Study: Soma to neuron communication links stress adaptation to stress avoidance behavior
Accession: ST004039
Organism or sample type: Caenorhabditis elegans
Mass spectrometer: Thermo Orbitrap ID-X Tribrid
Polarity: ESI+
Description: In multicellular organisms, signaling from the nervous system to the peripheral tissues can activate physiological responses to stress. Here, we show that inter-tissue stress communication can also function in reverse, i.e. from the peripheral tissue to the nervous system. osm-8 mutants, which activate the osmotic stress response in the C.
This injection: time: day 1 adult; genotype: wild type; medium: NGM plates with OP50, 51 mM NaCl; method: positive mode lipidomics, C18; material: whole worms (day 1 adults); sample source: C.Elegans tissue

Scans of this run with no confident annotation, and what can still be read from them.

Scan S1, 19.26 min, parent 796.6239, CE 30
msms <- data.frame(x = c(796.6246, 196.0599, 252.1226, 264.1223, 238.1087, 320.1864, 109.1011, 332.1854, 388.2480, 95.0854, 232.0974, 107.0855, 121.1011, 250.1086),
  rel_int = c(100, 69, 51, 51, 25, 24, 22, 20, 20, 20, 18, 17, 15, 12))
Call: Low-mass fragments fit 121.1011 C9H13+, 109.1011 C8H13+, 107.0855 C8H11+, 95.0854 C7H11+.

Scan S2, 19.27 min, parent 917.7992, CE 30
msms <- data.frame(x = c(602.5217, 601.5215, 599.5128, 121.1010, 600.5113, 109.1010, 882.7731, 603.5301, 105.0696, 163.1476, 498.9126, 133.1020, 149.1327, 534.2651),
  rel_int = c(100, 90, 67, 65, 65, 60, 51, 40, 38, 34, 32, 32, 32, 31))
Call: Best ion formula, uncertain: C57H106NO7+. What was isolated is the M+1 isotope of that ion.

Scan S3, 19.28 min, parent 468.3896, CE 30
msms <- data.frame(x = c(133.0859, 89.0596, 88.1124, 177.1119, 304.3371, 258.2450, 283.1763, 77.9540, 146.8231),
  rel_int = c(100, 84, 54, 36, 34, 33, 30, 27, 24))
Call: Best ion formula, uncertain: C24H54NO7+. Likely class: Organooxygen compounds.

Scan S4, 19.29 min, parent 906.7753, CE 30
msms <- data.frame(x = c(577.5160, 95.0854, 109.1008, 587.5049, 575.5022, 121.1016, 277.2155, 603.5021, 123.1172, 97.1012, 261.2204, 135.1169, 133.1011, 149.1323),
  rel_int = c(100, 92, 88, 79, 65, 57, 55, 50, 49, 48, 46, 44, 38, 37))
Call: Best ion formula, uncertain: C55H104NO8+. Likely class: Glycerolipids.
Annotated peaks: 95.0854 = C7H11+; 97.1012 = C7H13+; 109.1008 = C8H13+; 121.1016 = C9H13+; 123.1172 = C9H15+; 133.1011 = C10H13+; 135.1169 = C10H15+; 149.1323 = C11H17+; 261.2204 = C18H29O+; 277.2155 = C18H29O2+; 575.5022 = C37H67O4+

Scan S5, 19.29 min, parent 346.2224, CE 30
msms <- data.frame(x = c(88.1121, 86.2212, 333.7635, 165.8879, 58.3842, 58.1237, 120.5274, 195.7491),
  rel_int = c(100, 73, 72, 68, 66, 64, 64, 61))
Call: Best ion formula, uncertain: C17H32NO6+. A better scan would help confirm this. Much of the strong signal is not assigned to this ion.

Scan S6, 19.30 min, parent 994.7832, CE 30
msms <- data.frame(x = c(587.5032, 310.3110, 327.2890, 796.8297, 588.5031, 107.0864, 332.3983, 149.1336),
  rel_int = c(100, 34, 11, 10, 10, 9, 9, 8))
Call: Best ion formula, uncertain: C58H109NO9P+. Likely class: Glycerophospholipids.
Annotated peaks: 327.2890 = C20H39O3+; 587.5032 = C38H67O4+

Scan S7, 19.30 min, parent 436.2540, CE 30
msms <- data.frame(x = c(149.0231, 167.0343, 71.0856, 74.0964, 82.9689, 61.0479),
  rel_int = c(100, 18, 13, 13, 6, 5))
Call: Low-mass fragments fit 74.0964 C4H12N+, 71.0856 C5H11+. The spectrum may be mixed.

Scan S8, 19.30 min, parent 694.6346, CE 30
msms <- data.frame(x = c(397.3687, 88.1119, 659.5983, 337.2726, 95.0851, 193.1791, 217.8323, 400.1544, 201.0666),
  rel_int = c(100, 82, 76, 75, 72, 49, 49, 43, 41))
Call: Ion formula C43H84NO5+; adduct and structure open.

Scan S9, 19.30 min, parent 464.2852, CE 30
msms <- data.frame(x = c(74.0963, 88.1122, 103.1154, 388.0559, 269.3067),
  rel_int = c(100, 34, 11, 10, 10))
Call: Best ion formula, uncertain: C22H42NO9+. Another ion of the same compound would help confirm this. The spectrum may be mixed.
Annotated peaks: 74.0963 = C4H12N+; 88.1122 = C5H14N+

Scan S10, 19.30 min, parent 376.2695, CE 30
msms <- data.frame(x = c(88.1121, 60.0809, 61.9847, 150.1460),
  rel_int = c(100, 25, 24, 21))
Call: Best ion formula, uncertain: C19H38NO6+. A better scan would help confirm this. The spectrum may be mixed.
Annotated peaks: 60.0809 = C3H10N+; 88.1121 = C5H14N+

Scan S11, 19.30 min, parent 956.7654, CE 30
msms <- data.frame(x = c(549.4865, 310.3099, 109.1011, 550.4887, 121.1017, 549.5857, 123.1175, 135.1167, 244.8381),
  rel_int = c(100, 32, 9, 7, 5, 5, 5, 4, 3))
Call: Tentatively CCCCCCCCC=CCCCCCCCC(=O)OCC(COP(=O)(O)OCCNC(=O)CCCCCCCCCCCCCCCCC)OC(=O)CCCCCCCCCCCCC or a related isomer (C55H106NO9P, [M+H]+). Likely class: Glycerophospholipids.
Annotated peaks: 109.1011 = C8H13+; 121.1017 = C9H13+; 123.1175 = C9H15+; 310.3099 = C20H40NO+; 549.4865 = C35H65O4+

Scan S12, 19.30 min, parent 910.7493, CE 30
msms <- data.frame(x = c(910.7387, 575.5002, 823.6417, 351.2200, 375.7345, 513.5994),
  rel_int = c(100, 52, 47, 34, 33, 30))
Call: Best ion formula, uncertain: C55H101NNaO7+. Another ion of the same compound would help confirm this.
Annotated peaks: 575.5002 = C35H68NaO4+; 823.6417 = C50H88NaO7+ (C5H13N lost); 910.7387 = C55H101NNaO7+ (precursor)

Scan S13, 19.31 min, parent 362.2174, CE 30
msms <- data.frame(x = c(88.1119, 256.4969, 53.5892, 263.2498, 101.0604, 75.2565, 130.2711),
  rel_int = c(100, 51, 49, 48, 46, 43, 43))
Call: Best ion formula, uncertain: C17H32NO7+. A better scan would help confirm this. Much of the strong signal is not assigned to this ion.

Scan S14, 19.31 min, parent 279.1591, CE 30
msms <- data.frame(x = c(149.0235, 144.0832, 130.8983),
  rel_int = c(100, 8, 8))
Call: Best ion formula, uncertain: C16H23O4+. Likely class: Benzene and substituted derivatives.
Annotated peaks: 149.0235 = C8H5O3+
Structure candidates for C16H22O4 [M+H]+, most likely first: Dibutyl phthalate, CCCCOC(=O)c1ccccc1C(=O)OCCCC, p=26%; Diisobutyl phthalate, CC(C)COC(=O)c1ccccc1C(=O)OCC(C)C, p=5%; Octyl hydrogen phthalate, CCCCCCCCOC(=O)c1ccccc1C(=O)O, p=5%; something else, p=64%

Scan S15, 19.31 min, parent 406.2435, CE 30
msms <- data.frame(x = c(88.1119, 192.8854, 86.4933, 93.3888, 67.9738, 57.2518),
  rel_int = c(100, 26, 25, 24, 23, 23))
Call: Best ion formula, uncertain: C19H36NO8+. A better scan would help confirm this. Much of the strong signal is not assigned to this ion.

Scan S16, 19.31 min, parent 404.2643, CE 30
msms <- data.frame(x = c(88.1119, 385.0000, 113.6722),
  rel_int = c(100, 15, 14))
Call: Best ion formula, uncertain: C20H38NO7+. A better scan would help confirm this.
Annotated peaks: 88.1119 = C5H14N+

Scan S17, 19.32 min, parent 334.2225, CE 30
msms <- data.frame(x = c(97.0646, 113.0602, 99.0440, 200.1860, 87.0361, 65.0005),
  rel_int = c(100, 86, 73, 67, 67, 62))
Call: Ion formula C16H32NO6+; adduct and structure open. A better scan would help confirm this. The spectrum may be mixed.
Annotated peaks: 97.0646 = C6H9O+; 99.0440 = C5H7O2+; 113.0602 = C6H9O2+

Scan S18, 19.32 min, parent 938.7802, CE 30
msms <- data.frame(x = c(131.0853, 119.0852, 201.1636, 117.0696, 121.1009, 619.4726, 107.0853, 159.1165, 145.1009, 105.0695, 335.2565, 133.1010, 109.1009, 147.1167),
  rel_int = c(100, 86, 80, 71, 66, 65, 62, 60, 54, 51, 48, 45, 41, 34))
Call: Best ion formula, uncertain: C57H105NNaO7+. Another ion of the same compound would help confirm this. The spectrum may be mixed.
Annotated peaks: 105.0695 = C8H9+; 107.0853 = C8H11+; 109.1009 = C8H13+; 117.0696 = C9H9+; 119.0852 = C9H11+; 121.1009 = C9H13+; 131.0853 = C10H11+; 133.1010 = C10H13+; 145.1009 = C11H13+; 147.1167 = C11H15+; 159.1165 = C12H15+; 201.1636 = C15H21+; 335.2565 = C21H35O3+

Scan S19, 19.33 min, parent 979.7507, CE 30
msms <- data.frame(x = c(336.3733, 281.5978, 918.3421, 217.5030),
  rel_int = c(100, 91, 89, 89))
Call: Best ion formula, uncertain: C63H99N2O6+. Another ion of the same compound would help confirm this. Much of the strong signal is not assigned to this ion.

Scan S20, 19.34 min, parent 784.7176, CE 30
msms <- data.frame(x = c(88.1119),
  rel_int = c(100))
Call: Best ion formula, uncertain: C51H94NO4+. A better scan would help confirm this.

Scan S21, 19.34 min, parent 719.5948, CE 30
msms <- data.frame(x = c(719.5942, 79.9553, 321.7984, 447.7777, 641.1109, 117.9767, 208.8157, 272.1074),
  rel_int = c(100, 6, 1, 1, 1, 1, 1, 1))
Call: Best ion formula, uncertain: C46H80NaO4+. Another ion of the same compound would help confirm this.

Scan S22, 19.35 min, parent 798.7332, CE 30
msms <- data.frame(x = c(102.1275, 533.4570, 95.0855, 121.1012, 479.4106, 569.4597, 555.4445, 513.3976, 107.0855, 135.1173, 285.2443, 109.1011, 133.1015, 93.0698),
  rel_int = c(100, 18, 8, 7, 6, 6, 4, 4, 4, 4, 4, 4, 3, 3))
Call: Low-mass fragments fit 121.1012 C9H13+, 102.1275 C6H16N+, 95.0855 C7H11+.

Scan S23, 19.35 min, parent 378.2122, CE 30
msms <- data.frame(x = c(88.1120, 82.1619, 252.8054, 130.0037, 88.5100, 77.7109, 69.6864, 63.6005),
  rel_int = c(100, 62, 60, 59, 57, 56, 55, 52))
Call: Best ion formula, uncertain: C17H32NO8+. A better scan would help confirm this. Much of the strong signal is not assigned to this ion.

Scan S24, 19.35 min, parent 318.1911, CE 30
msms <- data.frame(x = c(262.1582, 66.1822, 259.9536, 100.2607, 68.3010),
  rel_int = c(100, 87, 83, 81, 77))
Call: Best ion formula, uncertain: C15H28NO6+. A better scan would help confirm this. Much of the strong signal is not assigned to this ion.

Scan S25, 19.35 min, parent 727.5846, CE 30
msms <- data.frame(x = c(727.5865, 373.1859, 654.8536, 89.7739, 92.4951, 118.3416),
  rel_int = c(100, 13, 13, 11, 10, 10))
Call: Ion formula C44H80NaO6+; adduct and structure open. Another ion of the same compound would help confirm this. The spectrum may be mixed.

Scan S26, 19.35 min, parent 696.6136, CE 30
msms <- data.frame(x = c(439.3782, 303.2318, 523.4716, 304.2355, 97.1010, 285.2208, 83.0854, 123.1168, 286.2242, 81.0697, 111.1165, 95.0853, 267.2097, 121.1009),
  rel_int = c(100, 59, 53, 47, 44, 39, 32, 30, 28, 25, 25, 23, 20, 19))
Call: Low-mass fragments fit 123.1168 C9H15+, 121.1009 C9H13+, 111.1165 C8H15+, 97.1010 C7H13+, 95.0853 C7H11+, 83.0854 C6H11+, 81.0697 C6H9+.

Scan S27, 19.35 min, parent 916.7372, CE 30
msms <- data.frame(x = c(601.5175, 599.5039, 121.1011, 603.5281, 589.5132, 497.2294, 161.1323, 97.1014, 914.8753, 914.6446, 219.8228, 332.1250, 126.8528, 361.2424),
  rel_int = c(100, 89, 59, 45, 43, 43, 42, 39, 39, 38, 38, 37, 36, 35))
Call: Best ion formula, uncertain: C59H98NO6+. The spectrum may be mixed.
Annotated peaks: 97.1014 = C7H13+; 121.1011 = C9H13+; 161.1323 = C12H17+; 332.1250 = C18H20O6+•; 599.5039 = C39H67O4+; 601.5175 = C39H69O4+

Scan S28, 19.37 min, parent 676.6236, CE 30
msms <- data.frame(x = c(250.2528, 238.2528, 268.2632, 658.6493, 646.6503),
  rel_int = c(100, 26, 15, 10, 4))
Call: A weak lead: Cer 43:3;O3, C43H81NO4, [M+H]+. The spectrum may be mixed.
Annotated peaks: 238.2528 = C16H32N+; 250.2528 = C17H32N+; 268.2632 = C17H34NO+

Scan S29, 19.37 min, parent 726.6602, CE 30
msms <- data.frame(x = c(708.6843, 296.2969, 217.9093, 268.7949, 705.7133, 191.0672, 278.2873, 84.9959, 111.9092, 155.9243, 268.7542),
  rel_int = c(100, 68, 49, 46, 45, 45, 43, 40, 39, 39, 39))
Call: Best ion formula, uncertain: C44H88NO6+. A better scan would help confirm this. Much of the strong signal is not assigned to this ion.
